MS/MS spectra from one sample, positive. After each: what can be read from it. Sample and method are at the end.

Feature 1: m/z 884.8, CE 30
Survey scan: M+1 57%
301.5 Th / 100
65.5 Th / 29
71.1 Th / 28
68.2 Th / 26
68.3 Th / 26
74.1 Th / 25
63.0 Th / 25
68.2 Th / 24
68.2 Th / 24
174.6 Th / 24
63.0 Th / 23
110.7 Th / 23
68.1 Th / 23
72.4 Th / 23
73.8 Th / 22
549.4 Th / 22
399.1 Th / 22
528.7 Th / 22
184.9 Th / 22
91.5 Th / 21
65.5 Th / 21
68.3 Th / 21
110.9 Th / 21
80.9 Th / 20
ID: Composition C54H103NNaO6+; not identified further. Another ion of the same compound would help confirm this. tR 20.5 min.

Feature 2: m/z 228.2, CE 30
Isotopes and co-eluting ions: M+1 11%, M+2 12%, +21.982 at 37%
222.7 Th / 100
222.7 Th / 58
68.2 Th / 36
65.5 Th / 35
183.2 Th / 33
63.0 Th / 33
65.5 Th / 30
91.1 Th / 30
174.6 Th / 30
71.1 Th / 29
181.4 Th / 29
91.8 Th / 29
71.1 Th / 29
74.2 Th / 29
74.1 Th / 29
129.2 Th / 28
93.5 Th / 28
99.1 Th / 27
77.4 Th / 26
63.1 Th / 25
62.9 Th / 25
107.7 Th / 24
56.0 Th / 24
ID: Composition C13H26NO2+; not identified further. This scan alone may not settle the call. tR 20.6 min.

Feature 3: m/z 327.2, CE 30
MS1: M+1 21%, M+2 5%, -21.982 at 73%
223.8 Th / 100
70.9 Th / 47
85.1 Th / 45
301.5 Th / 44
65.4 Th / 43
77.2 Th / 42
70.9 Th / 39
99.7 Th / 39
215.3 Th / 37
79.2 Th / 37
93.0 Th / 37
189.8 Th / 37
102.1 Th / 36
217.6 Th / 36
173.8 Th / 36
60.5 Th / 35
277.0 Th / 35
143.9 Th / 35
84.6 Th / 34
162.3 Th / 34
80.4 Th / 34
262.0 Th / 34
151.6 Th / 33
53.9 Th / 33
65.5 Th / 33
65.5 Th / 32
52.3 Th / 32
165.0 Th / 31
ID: Composition C17H36NaO4+; not identified further. Another ion of the same compound would help confirm this. tR 20.6 min.

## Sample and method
Mass spectrometer: Thermo Q Exactive HF-X Orbitrap
Run type: pooled QC
Method: reversed phase C30, polarity switching
Sample: chromatography: Reversed phase; Thermo Accucore C30 (150 x 2.1 mm, 2.6 µm); sample source: Plasma VLDL Fraction; material: Blood (plasma)
Project: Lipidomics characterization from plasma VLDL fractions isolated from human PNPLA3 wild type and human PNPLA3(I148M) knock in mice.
